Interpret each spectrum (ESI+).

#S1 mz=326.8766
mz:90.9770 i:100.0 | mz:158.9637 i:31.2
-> Likely salt cluster ion: C2H6O6Cl2Na4K+. Retention time: 11.7 min.

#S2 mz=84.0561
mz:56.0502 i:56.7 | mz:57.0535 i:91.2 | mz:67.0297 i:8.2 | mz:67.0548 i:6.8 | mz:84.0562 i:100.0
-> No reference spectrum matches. No formula scored well. Fragments with one fitting formula: 67.0548 C5H7+, 67.0297 C3H3N2+, 56.0502 C3H6N+. Retention time: 11.7 min.

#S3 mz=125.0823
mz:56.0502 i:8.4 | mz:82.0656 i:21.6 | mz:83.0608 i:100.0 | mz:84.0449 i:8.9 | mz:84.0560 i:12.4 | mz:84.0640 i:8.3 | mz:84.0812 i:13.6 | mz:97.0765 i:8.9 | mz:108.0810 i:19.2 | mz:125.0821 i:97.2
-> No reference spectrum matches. Formula candidates: C5H9N4+ (score 0.62, explains 60%). If right, neutral C5H8N4, [M+H]+. Under C5H9N4+: assigned ions: 84.0560 C3H6N3+, 83.0608 C4H7N2+, 56.0502 C3H6N+. Retention time: 11.7 min.

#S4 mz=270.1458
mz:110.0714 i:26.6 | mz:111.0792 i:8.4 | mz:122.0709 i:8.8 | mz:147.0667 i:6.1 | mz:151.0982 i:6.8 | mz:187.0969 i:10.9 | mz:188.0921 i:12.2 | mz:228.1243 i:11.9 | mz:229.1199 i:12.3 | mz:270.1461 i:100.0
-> Ion formula probably C13H16N7+. This scan alone may not settle the call. Retention time: 11.7 min.
Peaks: 110.0714: C5H8N3+; 122.0709: C6H8N3+; 147.0667: C7H7N4+; 151.0982: C7H11N4+; 228.1243: C12H14N5+ (loss of CH2N2); 229.1199: C11H13N6+ (loss of C2H3N); 270.1461: C13H16N7+ precursor

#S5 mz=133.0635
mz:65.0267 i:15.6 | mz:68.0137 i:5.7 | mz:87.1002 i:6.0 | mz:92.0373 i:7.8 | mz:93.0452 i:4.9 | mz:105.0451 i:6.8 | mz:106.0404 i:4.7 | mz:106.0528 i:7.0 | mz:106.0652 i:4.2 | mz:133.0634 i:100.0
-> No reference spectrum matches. No formula scored well. Losses from the precursor: HCN to 106.0528. Fragments with one fitting formula: 105.0451 C6H5N2+, 93.0452 C5H5N2+. Retention time: 11.7 min.

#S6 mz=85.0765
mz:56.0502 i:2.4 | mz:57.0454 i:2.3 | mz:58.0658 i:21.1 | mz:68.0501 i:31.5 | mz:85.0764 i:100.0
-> C4H9N2+; most likely C4H8N2 as [M+H]+. No structure assigned. Retention time: 11.8 min.
Ranked candidates for C4H8N2 [M+H]+: 4-aminobutanenitrile, N#CCCCN, p=11%; 2-methylpropane-1,3-diimine, CC(C=N)C=N, p=4%; other, p=85%
Peaks: 56.0502: C3H6N+ (loss of CH3N); 57.0454: C2H5N2+ (loss of C2H4); 58.0658: C3H8N+ (loss of HCN); 68.0501: C4H6N+ (loss of NH3); 85.0764: C4H9N2+ precursor

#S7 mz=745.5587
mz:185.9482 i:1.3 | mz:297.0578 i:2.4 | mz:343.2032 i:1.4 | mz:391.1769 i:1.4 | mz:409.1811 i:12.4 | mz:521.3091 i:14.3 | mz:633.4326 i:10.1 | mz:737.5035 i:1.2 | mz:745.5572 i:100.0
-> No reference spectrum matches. Formula candidates: C43H78NaO8+ (score 0.33, explains 86%); C40H77N2O10+ (score 0.09, explains 86%). Retention time: 11.8 min.

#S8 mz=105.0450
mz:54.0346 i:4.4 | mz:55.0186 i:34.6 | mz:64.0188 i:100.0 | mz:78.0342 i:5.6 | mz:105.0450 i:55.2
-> Ion formula probably C6H5N2+. This scan alone may not settle the call. Retention time: 11.8 min.
Peaks: 64.0188: C4H2N+ (loss of C2H3N); 78.0342: C5H4N+ (loss of HCN); 105.0450: C6H5N2+ precursor

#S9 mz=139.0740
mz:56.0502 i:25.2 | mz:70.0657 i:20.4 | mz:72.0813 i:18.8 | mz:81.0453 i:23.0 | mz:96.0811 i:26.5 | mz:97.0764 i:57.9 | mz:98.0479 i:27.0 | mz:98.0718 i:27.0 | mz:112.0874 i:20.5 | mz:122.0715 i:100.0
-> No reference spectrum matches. No formula scored well. Fragments with one fitting formula: 122.0715 C6H8N3+, 97.0764 C5H9N2+, 81.0453 C4H5N2+, 72.0813 C4H10N+, 70.0657 C4H8N+. Retention time: 11.8 min.

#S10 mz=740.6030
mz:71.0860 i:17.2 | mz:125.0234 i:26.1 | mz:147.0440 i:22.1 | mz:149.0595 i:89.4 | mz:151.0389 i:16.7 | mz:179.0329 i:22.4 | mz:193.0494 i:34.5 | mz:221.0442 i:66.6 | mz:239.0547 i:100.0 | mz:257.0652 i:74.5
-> Ion formula probably C43H82NO8+. Retention time: 11.8 min.
Peaks: 71.0860: C5H11+; 125.0234: C6H5O3+; 147.0440: C9H7O2+; 149.0595: C9H9O2+; 151.0389: C8H7O3+; 193.0494: C10H9O4+; 221.0442: C11H9O5+; 239.0547: C11H11O6+; 257.0652: C11H13O7+

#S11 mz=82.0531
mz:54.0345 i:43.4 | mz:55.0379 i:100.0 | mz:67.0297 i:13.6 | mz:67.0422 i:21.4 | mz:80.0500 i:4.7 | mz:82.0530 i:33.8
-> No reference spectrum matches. No formula scored well. Fragments with one fitting formula: 67.0297 C3H3N2+, 54.0345 C3H4N+. Retention time: 11.8 min.

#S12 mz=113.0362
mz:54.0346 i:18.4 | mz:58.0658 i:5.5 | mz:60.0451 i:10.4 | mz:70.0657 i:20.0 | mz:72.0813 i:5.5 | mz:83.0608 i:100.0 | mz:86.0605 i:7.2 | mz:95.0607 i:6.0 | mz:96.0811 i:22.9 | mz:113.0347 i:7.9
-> C4H5N2O2+; most likely C4H4N2O2 as [M+H]+. No structure assigned. Some main peaks are unassigned, so the spectrum may be mixed. Retention time: 11.8 min.

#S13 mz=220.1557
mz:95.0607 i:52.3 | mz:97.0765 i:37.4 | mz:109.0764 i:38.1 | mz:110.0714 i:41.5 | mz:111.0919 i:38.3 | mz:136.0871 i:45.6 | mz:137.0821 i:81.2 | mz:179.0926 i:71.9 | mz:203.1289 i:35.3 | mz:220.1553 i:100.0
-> Ion formula probably C11H18N5+. Retention time: 11.8 min.
Peaks: 95.0607: C5H7N2+; 97.0765: C5H9N2+; 109.0764: C6H9N2+; 110.0714: C5H8N3+; 111.0919: C6H11N2+; 136.0871: C7H10N3+ (loss of C4H8N2); 137.0821: C6H9N4+ (loss of C5H9N); 203.1289: C11H15N4+ (loss of NH3); 220.1553: C11H18N5+ precursor

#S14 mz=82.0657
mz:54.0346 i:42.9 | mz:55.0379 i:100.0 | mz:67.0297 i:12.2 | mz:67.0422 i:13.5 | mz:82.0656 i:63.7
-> C5H8N+; most likely C5H7N as [M+H]+. No structure assigned. Retention time: 11.9 min.

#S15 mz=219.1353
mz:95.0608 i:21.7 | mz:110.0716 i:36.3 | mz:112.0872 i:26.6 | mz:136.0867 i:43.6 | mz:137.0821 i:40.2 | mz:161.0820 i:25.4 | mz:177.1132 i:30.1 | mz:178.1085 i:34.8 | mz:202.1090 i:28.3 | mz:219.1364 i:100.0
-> Ion formula probably C10H15N6+. Retention time: 11.9 min.
Peaks: 95.0608: C5H7N2+; 110.0716: C5H8N3+; 112.0872: C5H10N3+; 136.0867: C7H10N3+ (loss of C3H5N3); 137.0821: C6H9N4+ (loss of C4H6N2); 161.0820: C8H9N4+ (loss of C2H6N2); 178.1085: C8H12N5+ (loss of C2H3N); 202.1090: C10H12N5+ (loss of NH3); 219.1364: C10H15N6+ precursor

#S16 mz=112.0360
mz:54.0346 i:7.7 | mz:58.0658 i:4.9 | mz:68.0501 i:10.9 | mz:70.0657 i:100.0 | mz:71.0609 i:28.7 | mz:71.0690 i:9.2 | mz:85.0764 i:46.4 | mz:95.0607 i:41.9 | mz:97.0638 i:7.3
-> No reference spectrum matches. No formula scored well. Retention time: 11.9 min.

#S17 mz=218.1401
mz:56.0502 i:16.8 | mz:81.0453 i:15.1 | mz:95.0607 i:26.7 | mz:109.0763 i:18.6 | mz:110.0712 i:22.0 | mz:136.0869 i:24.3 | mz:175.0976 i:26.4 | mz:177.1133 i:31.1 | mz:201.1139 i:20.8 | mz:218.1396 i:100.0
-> Ion formula C11H16N5+; adduct and structure open. This scan alone may not settle the call. Retention time: 11.9 min.
Peaks: 56.0502: C3H6N+; 81.0453: C4H5N2+; 95.0607: C5H7N2+; 109.0763: C6H9N2+; 110.0712: C5H8N3+; 136.0869: C7H10N3+ (loss of C4H6N2); 175.0976: C9H11N4+ (loss of C2H5N); 201.1139: C11H13N4+ (loss of NH3); 218.1396: C11H16N5+ precursor

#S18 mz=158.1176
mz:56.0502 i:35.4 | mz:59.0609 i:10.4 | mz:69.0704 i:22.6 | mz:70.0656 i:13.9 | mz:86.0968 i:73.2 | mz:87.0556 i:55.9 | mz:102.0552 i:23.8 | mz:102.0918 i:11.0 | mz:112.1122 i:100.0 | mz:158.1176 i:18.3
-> C8H16NO2+; most likely C8H15NO2 as [M+H]+. No structure assigned. Retention time: 11.9 min.
Ranked candidates for C8H15NO2 [M+H]+: 2-(ethenylamino)-4-methylpentanoic acid, C=CNC(CC(C)C)C(=O)O, p=13%; 2-methyl-4-(2-methylpropyl)-1,3-oxazolidin-5-one, CC(C)CC1NC(C)OC1=O, p=4%; other, p=83%
Peaks: 56.0502: C3H6N+; 69.0704: C5H9+ (loss of C3H7NO2); 70.0656: C4H8N+ (loss of C4H8O2); 86.0968: C5H12N+ (loss of C3H4O2); 102.0552: C4H8NO2+ (loss of C4H8); 102.0918: C5H12NO+ (loss of C3H4O); 112.1122: C7H14N+ (loss of CH2O2); 158.1176: C8H16NO2+ precursor

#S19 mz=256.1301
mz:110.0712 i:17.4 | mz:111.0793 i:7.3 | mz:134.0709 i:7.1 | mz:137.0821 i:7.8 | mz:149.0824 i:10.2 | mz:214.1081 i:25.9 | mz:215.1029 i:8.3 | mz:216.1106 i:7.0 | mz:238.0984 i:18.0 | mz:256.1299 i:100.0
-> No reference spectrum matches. No formula scored well. Fragments with one fitting formula: 149.0824 C7H9N4+, 134.0709 C7H8N3+, 110.0712 C5H8N3+. Retention time: 11.9 min.

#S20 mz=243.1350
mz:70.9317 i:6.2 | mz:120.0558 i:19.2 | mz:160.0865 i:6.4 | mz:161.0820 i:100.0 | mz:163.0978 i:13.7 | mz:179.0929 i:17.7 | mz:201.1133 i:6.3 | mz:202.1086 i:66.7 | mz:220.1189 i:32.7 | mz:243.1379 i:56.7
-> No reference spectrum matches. No formula scored well. Fragments with one fitting formula: 160.0865 C9H10N3+, 120.0558 C6H6N3+. Retention time: 11.9 min.

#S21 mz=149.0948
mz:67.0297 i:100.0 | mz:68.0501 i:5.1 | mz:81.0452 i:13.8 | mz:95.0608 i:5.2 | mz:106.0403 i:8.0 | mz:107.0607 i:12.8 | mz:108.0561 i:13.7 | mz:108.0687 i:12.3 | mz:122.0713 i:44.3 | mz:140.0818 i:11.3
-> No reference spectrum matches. No formula scored well. Fragments with one fitting formula: 122.0713 C6H8N3+, 107.0607 C6H7N2+, 106.0403 C5H4N3+, 95.0608 C5H7N2+, 81.0452 C4H5N2+. Retention time: 11.9 min.

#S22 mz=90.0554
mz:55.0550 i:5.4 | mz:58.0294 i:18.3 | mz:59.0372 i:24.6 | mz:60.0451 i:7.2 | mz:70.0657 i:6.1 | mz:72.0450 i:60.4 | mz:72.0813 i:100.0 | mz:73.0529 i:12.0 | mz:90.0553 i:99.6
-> Ion formula probably C3H8NO2+. Retention time: 12.0 min.
Ranked candidates for C3H7NO2 [M+H]+: Lactamide, CC(O)C(N)=O, p=12%; other, p=88%
Peaks: 58.0294: C2H4NO+ (loss of CH4O); 60.0451: C2H6NO+ (loss of CH2O); 72.0450: C3H6NO+ (loss of H2O); 90.0553: C3H8NO2+ precursor

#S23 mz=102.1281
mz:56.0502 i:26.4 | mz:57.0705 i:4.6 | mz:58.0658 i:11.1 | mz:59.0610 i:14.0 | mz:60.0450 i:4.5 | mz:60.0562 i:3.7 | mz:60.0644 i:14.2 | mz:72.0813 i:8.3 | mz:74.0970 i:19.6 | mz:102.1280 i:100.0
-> Ion formula C6H16N+; adduct and structure open. Retention time: 12.0 min.

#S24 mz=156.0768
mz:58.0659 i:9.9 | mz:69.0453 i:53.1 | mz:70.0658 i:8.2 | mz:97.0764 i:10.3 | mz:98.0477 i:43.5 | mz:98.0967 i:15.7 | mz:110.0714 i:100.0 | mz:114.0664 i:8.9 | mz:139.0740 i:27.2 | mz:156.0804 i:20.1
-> Likely histidine, NC(Cc1c[nH]cn1)C(=O)O (C6H9N3O2, [M+H]+). Retention time: 12.0 min.
Ranked candidates for C6H9N3O2 [M+H]+: histidine, NC(Cc1c[nH]cn1)C(=O)O, p=76%; other, p=24%
Peaks: 58.0659: C3H8N+ (loss of C3H2N2O2); 69.0453: C3H5N2+ (loss of C3H5NO2); 70.0658: C4H8N+ (loss of C2H2N2O2); 97.0764: C5H9N2+ (loss of CHNO2); 110.0714: C5H8N3+ histidine immonium; 114.0664: C4H8N3O+ (loss of C2H2O); 139.0740: C6H9N3O+•

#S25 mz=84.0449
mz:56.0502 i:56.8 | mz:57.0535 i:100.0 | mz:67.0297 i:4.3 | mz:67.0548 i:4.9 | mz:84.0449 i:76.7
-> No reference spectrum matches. No formula scored well. Losses from the precursor: CO to 56.0502. Fragments with one fitting formula: 56.0502 C3H6N+. Retention time: 12.0 min.

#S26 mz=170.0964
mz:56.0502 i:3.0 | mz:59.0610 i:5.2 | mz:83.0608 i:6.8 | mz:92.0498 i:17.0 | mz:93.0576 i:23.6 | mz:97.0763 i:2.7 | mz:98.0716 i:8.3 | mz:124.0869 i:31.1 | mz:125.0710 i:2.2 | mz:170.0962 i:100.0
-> Ion formula C12H12N+; adduct and structure open. Retention time: 12.0 min.

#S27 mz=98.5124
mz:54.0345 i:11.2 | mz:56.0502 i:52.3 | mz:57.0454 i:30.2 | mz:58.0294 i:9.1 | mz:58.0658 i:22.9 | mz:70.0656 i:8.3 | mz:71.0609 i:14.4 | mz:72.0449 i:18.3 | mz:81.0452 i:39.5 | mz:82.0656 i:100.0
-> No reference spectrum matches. No formula scored well. Retention time: 12.0 min.

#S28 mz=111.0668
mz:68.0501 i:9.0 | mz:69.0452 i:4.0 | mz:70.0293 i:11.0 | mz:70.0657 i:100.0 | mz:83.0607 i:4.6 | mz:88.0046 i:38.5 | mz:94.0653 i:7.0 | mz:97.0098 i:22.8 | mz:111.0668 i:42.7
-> Ion formula probably C4H7N4+. May be an in-source fragment. Retention time: 12.0 min.

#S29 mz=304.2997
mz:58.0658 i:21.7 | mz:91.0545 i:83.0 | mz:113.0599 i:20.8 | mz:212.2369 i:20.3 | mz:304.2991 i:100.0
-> [M]+ of C21H38N; a weak lead is Benzododecinium, CCCCCCCCCCCC[N+](C)(C)Cc1ccccc1 or something close to it. Likely class: Benzene and substituted derivatives. Retention time: 12.0 min.
Ranked candidates for C21H38N [M]+: Benzododecinium, CCCCCCCCCCCC[N+](C)(C)Cc1ccccc1, p=63%; other, p=37%
Peaks: 58.0658: C3H8N+; 91.0545: C7H7+; 212.2369: C14H30N+ (loss of C7H8); 304.2991: C21H38N+ precursor

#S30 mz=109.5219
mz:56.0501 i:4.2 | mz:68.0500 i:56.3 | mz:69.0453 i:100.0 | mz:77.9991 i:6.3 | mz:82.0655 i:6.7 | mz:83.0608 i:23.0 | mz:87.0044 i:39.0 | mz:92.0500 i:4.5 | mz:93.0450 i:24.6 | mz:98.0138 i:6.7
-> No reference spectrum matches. No formula scored well. Retention time: 12.0 min.

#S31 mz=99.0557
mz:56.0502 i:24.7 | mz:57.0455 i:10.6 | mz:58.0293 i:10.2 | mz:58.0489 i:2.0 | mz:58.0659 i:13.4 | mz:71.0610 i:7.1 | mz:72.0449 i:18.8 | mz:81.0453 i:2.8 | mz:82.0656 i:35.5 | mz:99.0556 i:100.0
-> C4H7N2O+; most likely C4H6N2O as [M+H]+. No structure assigned. Retention time: 12.1 min.
Peaks: 56.0502: C3H6N+ (loss of HNCO); 57.0455: C2H5N2+ (loss of C2H2O); 58.0293: C2H4NO+ (loss of C2H3N); 71.0610: C3H7N2+ (loss of CO); 72.0449: C3H6NO+ (loss of HCN); 81.0453: C4H5N2+ (loss of H2O); 99.0556: C4H7N2O+ precursor

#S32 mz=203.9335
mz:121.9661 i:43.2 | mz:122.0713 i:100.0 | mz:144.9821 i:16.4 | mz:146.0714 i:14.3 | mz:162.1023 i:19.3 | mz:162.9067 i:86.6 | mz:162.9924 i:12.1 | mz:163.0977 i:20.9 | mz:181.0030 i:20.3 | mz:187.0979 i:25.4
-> Likely inorganic or metal-containing ion. This scan alone may not settle the call. Retention time: 12.1 min.

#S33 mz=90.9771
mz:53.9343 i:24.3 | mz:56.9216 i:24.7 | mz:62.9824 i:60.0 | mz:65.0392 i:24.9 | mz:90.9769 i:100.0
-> Likely inorganic or metal-containing ion. Retention time: 12.1 min.

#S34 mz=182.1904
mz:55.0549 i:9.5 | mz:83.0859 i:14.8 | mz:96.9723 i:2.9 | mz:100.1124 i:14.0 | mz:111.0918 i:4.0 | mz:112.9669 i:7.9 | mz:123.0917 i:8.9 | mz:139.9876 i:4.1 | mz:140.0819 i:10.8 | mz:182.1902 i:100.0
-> Ion formula C12H24N+; adduct and structure open. Retention time: 12.1 min.

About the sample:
MS platform: Q Exactive Plus
Preparation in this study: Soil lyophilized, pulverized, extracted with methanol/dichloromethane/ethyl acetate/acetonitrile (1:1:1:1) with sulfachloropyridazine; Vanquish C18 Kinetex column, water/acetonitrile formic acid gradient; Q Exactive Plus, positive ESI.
Material: backyard soil
Setting: city: Knoxville
Method: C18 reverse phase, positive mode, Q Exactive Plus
State: TN
Extract: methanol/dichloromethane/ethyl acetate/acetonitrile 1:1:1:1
Project: Universtiy of Oklahoma USA soils 2019
